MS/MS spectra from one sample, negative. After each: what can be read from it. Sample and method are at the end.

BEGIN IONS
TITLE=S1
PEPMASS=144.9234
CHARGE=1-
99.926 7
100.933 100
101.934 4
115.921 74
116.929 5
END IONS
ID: Likely inorganic or metal-containing ion. Estimated probability 0.80. Observed at 985 s. CE 40.

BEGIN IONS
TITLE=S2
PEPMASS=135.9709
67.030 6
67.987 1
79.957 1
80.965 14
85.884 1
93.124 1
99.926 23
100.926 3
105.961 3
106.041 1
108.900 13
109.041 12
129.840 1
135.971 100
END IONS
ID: Ion C2H2NO4S-, likely [M-H]- of C2H3NO4S; structure open. Observed at 983 s. CE 40.

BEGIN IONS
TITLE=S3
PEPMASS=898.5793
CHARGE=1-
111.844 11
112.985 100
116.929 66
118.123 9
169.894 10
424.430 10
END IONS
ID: Best ion formula, uncertain: C46H86NNaO12P-. This ion alone may not settle the call. Estimated probability 0.76. Observed at 991 s. CE 40.
Peak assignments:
112.985: C2H2NaO4-
118.123: C6H16NO-

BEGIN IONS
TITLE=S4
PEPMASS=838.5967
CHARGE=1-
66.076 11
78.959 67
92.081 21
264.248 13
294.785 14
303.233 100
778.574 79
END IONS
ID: Likely the lipid PC O-38:5 (C46H84NO7P, [M+HCOO]-). Estimated probability 0.80. Observed at 993 s. CE 40.
Peak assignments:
78.959: O3P-
303.233: C20H31O2-
778.574: C45H81NO7P- (C2H4O2 lost)

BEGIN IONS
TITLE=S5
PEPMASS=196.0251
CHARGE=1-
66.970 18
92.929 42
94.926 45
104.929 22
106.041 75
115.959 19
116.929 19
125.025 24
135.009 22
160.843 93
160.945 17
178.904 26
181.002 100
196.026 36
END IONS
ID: Ion C8H6NO5-, likely [M-H]- of C8H7NO5; structure open. The spectrum may be mixed. Observed at 985 s. CE 40.

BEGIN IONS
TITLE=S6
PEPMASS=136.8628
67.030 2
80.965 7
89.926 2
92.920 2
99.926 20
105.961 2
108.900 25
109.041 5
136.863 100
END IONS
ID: Likely inorganic or metal-containing ion. Estimated probability 0.80. The spectrum may be mixed. Observed at 984 s. CE 40.

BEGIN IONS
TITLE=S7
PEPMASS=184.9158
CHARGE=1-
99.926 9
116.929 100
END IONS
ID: Likely inorganic or metal-containing ion. Estimated probability 0.80. Observed at 988 s. CE 40.

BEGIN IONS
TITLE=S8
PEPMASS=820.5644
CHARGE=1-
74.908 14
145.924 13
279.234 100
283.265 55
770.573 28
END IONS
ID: A weak lead: PC 36:2, C44H84NO8P, [M+Cl]-. Estimated probability 0.66. Observed at 994 s. CE 40.
Peak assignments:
279.234: C18H31O2-
283.265: C18H35O2-

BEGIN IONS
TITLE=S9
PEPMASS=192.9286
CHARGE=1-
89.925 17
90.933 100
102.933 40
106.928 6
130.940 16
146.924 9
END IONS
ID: Likely inorganic or metal-containing ion. Estimated probability 0.80. Observed at 982 s. CE 40.

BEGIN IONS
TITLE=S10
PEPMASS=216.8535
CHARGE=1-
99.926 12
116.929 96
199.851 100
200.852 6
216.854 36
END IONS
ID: Likely inorganic or metal-containing ion. Estimated probability 0.80. Observed at 992 s. CE 40.

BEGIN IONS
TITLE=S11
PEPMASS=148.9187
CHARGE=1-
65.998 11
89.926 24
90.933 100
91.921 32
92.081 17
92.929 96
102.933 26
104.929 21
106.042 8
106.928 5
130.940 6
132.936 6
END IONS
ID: Likely inorganic or metal-containing ion. Estimated probability 0.80. Observed at 983 s. CE 40.

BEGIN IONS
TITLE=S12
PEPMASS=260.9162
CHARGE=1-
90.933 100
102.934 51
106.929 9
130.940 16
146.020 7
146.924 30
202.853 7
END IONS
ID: Likely inorganic or metal-containing ion. Estimated probability 0.80. Observed at 993 s. CE 40.

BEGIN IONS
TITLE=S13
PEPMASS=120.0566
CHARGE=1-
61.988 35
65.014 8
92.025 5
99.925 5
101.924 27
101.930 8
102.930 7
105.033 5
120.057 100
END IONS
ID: Likely inorganic or metal-containing ion. Estimated probability 0.80. The spectrum may be mixed. Observed at 988 s. CE 40.

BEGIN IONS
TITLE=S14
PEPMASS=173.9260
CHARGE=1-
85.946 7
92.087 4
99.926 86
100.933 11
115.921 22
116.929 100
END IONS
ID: Likely inorganic or metal-containing ion. Estimated probability 0.80. Observed at 990 s. CE 40.

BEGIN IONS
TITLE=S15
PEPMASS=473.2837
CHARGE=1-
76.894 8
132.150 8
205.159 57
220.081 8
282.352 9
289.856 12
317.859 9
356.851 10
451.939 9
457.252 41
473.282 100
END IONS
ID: Not annotated. Observed at 984 s. CE 40.

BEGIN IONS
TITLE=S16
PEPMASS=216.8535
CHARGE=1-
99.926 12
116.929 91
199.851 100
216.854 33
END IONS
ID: Likely inorganic or metal-containing ion. Estimated probability 0.80. Observed at 980 s. CE 40.

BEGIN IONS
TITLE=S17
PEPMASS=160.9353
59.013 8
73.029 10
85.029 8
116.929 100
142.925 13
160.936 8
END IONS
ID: Likely inorganic or metal-containing ion. Estimated probability 0.80. Observed at 995 s. CE 40.

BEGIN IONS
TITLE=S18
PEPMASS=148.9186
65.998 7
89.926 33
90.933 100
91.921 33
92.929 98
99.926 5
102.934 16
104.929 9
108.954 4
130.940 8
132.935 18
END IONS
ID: Likely inorganic or metal-containing ion. Estimated probability 0.80. Observed at 995 s. CE 40.

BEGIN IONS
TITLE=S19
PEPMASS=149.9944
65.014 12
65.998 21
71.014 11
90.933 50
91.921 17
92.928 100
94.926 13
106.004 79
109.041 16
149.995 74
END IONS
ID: Likely inorganic or metal-containing ion. Estimated probability 0.80. Observed at 989 s. CE 40.

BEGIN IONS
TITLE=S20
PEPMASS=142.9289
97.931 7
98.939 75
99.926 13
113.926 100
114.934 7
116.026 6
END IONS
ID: Likely inorganic or metal-containing ion. Estimated probability 0.80. Observed at 987 s. CE 40.

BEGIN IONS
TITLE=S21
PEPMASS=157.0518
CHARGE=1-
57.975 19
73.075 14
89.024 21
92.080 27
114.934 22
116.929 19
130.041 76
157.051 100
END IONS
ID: Best ion formula, uncertain: C8H5N4-. Observed at 985 s. CE 40.

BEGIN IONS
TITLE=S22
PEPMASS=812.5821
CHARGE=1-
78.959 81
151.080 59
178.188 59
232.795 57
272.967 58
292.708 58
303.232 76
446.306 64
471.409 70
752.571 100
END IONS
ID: The ion is C45H83NO9P-. This scan alone may not settle the call. Observed at 986 s. CE 40.

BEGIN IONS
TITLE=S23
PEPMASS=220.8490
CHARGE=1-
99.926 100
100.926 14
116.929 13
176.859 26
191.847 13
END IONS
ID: Likely inorganic or metal-containing ion. Estimated probability 0.80. Observed at 994 s. CE 40.

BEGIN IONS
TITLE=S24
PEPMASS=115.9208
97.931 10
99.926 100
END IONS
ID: Likely inorganic or metal-containing ion. This scan alone may not settle the call. Estimated probability 0.78. Observed at 981 s. CE 40.

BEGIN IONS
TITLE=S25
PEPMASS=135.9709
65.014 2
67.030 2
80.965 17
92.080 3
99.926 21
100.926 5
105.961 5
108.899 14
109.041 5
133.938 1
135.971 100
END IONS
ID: Ion C2H2NO4S-, likely [M-H]- of C2H3NO4S; structure open. Observed at 994 s. CE 40.

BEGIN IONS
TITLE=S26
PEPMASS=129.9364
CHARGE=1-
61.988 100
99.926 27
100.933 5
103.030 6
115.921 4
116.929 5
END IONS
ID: Likely inorganic or metal-containing ion. Estimated probability 0.80. The spectrum may be mixed. Observed at 988 s. CE 40.

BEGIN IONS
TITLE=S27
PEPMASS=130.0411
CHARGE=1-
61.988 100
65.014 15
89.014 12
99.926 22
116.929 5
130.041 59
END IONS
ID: Best ion formula, uncertain: C7H4N3-. Much of the strong signal is not assigned to this ion. The spectrum may be mixed. Observed at 980 s. CE 40.

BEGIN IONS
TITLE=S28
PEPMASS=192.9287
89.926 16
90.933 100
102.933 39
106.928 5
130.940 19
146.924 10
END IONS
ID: Likely inorganic or metal-containing ion. Estimated probability 0.80. Observed at 994 s. CE 40.

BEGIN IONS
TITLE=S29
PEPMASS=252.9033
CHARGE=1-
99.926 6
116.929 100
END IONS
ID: Likely inorganic or metal-containing ion. Estimated probability 0.65. Observed at 986 s. CE 40.

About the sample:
Sample origin: Canis lupus familiaris
MS platform: Thermo Q Exactive Orbitrap
Material: serum
This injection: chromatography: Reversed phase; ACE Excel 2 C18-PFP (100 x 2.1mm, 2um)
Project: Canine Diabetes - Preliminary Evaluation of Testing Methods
